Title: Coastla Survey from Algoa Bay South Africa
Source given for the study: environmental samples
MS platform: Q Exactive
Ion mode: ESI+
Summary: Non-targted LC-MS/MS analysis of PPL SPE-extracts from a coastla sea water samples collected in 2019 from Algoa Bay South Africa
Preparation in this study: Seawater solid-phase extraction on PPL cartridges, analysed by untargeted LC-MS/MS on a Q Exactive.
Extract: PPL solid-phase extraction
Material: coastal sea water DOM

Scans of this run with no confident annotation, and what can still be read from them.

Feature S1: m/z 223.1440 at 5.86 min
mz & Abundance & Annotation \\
223.1451 & 1.000 & precursor \\
205.1206 & 0.090 &  \\
205.0067 & 0.174 &  \\
178.1226 & 0.086 & C11H16NO+ \\
163.1117 & 0.107 & C11H15O+ \\
150.0913 & 0.097 & C9H12NO+ \\
136.0757 & 0.087 & C8H10NO+ \\
126.0915 & 0.215 & C7H12NO+ \\
98.0605 & 0.177 & C5H8NO+ \\
83.0861 & 0.085 & C6H11+ \\
Annotation: The ion is C12H19N2O2+. A better scan would help confirm this.

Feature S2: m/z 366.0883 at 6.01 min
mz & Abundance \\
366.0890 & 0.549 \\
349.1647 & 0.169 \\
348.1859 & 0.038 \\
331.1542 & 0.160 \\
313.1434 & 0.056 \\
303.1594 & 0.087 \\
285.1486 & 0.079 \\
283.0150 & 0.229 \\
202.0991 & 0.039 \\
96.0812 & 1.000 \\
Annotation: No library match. Formula: undetermined. Small ions: 96.0812 C6H10N+.

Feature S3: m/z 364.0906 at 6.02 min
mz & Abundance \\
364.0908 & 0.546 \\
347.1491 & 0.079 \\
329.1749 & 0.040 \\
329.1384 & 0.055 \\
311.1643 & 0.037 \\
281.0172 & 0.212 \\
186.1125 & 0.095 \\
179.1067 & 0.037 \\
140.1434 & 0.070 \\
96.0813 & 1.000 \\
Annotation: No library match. Tentative formulas, best first: C18H23BrNO2+ (score 0.18, explains 55%); C10H22NO11S+ (score 0.09, explains 53%). Small ions: 140.1434 C9H18N+, 96.0813 C6H10N+.

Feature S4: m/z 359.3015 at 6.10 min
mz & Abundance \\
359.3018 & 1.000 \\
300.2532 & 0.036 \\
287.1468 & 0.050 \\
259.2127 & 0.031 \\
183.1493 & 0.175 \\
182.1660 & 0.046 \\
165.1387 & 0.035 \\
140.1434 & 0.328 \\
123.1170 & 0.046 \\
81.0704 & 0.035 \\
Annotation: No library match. Tentative formulas, best first: C18H39N4O3+ (score 0.87, explains 80%). Top candidate: [M+H]+ of C18H38N4O3. Assuming C18H39N4O3+: fragment formulas: 300.2532 C17H34NO3+, 259.2127 C12H27N4O2+, 183.1493 C10H19N2O+, 182.1660 C10H20N3+, 165.1387 C10H17N2+, 140.1434 C9H18N+, 123.1170 C9H15+, 81.0704 C6H9+.

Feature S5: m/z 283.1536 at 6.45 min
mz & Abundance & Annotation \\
265.1440 & 0.767 & C15H21O4+ \\
247.1323 & 0.622 &  \\
223.1323 & 1.000 &  \\
219.1379 & 0.634 & C14H19O2+ \\
205.1224 & 0.579 & C13H17O2+ \\
181.0861 & 0.749 & C10H13O3+ \\
155.1066 & 0.970 & C9H15O2+ \\
113.0964 & 0.583 & C7H13O+ \\
113.0599 & 0.477 & C6H9O2+ \\
107.0858 & 0.538 & C8H11+ \\
Annotation: The ion is C15H23O5+.

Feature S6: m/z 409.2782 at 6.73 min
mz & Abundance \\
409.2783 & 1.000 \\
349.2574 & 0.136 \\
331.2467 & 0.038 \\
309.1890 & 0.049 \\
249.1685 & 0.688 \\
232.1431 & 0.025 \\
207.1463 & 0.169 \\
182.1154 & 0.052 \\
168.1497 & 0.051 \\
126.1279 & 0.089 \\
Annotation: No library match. Formula: undetermined. Mass differences fit C2H4O2 to 349.2574. Small ions: 168.1497 C9H18N3+, 126.1279 C8H16N+.

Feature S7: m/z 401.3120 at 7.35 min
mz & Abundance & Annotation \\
401.3121 & 1.000 & precursor \\
341.2909 & 0.081 & C18H37N4O2+ \\
323.2807 & 0.068 & C18H35N4O+ \\
306.2538 & 0.111 & C18H32N3O+ \\
241.2021 & 0.147 & C12H25N4O+ \\
224.1756 & 0.158 & C12H22N3O+ \\
182.1658 & 0.281 & C10H20N3+ \\
165.1386 & 0.138 & C10H17N2+ \\
140.1433 & 0.389 & C9H18N+ \\
126.1279 & 0.082 & C8H16N+ \\
Annotation: Ion C20H41N4O4+, likely [M+H]+ of C20H40N4O4; structure open.

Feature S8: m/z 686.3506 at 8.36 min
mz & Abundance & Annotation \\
686.3513 & 0.879 & precursor \\
626.3299 & 0.667 & C33H49NNaO9+ \\
608.3196 & 0.116 & C33H47NNaO8+ \\
566.3110 & 0.035 &  \\
540.3317 & 0.091 &  \\
500.2283 & 0.047 &  \\
429.2975 & 1.000 & C25H42NaO4+ \\
414.2271 & 0.047 &  \\
220.0213 & 0.260 & C8H7NNaO5+ \\
184.0735 & 0.034 &  \\
Annotation: Ion C35H53NNaO11+, likely [M+Na]+ of C35H53NO11; structure open. This ion alone may not settle the call.

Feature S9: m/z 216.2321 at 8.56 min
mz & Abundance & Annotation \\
216.2322 & 0.089 & precursor \\
199.1692 & 0.283 &  \\
198.2216 & 1.000 & C13H28N+ \\
163.1479 & 0.046 &  \\
151.9376 & 0.038 &  \\
107.0859 & 0.034 &  \\
97.1017 & 0.109 & C7H13+ \\
83.0861 & 0.152 & C6H11+ \\
81.0705 & 0.057 & C6H9+ \\
Annotation: Tentatively the lipid SPB 13:0;O (C13H29NO, [M+H]+).

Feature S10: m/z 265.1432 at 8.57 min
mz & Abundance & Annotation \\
265.1441 & 1.000 & precursor \\
247.1688 & 0.382 &  \\
247.1321 & 0.903 &  \\
219.1377 & 0.680 & C14H19O2+ \\
205.1224 & 0.587 & C13H17O2+ \\
201.1275 & 0.401 & C14H17O+ \\
187.1119 & 0.389 & C13H15O+ \\
159.1167 & 0.437 & C12H15+ \\
137.0598 & 0.446 & C8H9O2+ \\
119.0858 & 0.370 & C9H11+ \\
Annotation: Ion C15H21O4+, likely [M+H]+ of C15H20O4; structure open.
Candidates, with the chance of each: artemisinin, CC1CCC2C(C)C(=O)OC3OC4(C)CCC1C32OO4 as [M+H-H2O]+, p=0.16; CC(C(=O)O)=C1CCC2(C)CCC(=O)C(C)C2C1=O as [M+H]+, p=0.05; something else, p=0.79

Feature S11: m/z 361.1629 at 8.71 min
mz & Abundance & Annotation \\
361.1619 & 1.000 & precursor \\
343.1913 & 0.117 &  \\
343.1565 & 0.081 &  \\
145.1016 & 0.070 &  \\
127.0393 & 0.104 & C6H7O3+ \\
121.1014 & 0.066 &  \\
119.0857 & 0.074 & C9H11+ \\
109.1017 & 0.090 & C8H13+ \\
95.0859 & 0.090 & C7H11+ \\
81.0704 & 0.158 & C6H9+ \\
Annotation: Ion formula probably C18H26NaO6+.

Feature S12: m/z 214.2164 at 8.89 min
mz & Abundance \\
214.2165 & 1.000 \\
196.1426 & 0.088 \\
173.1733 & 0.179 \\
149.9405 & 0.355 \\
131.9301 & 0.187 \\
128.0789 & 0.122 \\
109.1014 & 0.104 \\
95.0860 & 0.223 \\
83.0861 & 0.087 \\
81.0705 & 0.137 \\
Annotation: Ion C13H28NO+, likely [M+H]+ of C13H27NO; structure open.

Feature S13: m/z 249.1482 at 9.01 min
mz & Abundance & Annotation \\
249.1488 & 1.000 & precursor \\
231.1740 & 0.591 &  \\
231.1379 & 0.564 & C15H19O2+ \\
203.1429 & 0.362 & C14H19O+ \\
189.1273 & 0.426 & C13H17O+ \\
189.0909 & 0.322 & C12H13O2+ \\
161.0960 & 0.440 & C11H13O+ \\
133.1013 & 0.284 &  \\
119.0859 & 0.335 & C9H11+ \\
84.9603 & 0.257 &  \\
Annotation: Ion C15H21O3+, likely [M+H]+ of C15H20O3; structure open. Class: Prenol lipids.

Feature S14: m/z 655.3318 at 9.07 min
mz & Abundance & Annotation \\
331.2272 & 0.346 & C21H31O3+ \\
127.0391 & 0.362 & C6H7O3+ \\
119.0859 & 0.398 & C9H11+ \\
105.0702 & 0.322 & C8H9+ \\
97.0288 & 0.817 & C5H5O2+ \\
93.0703 & 0.343 & C7H9+ \\
91.0547 & 0.446 & C7H7+ \\
91.0394 & 0.521 & C3H7O3+ \\
85.0290 & 1.000 & C4H5O2+ \\
79.0549 & 0.326 & C6H7+ \\
Annotation: Ion formula probably C33H51O13+.

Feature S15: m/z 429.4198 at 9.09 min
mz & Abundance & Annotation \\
429.4198 & 0.551 & precursor \\
276.2684 & 1.000 & C19H34N+ \\
208.2059 & 0.354 & C14H26N+ \\
149.1325 & 0.180 & C11H17+ \\
140.1434 & 0.182 & C9H18N+ \\
138.1277 & 0.163 & C9H16N+ \\
137.1325 & 0.282 & C10H17+ \\
109.1014 & 0.184 & C8H13+ \\
95.0860 & 0.266 & C7H11+ \\
81.0705 & 0.250 & C6H9+ \\
Annotation: [M+H]+ of C29H52N2; a weak lead is CC(C)=CCNCCCCN(CC=C(C)C)CC1C(C)=CCC2C(C)(C)CCCC12C or something close to it.
Candidates for C29H52N2 [M+H]+, with the chance of each: CC(C)=CCNCCCCN(CC=C(C)C)CC1C(C)=CCC2C(C)(C)CCCC12C, p=0.19; CC(C)=CCCC(C)=CCCC(C)=CCNCCCCNCC=C(C)CCC=C(C)C (in silico), p=0.10; something else, p=0.71
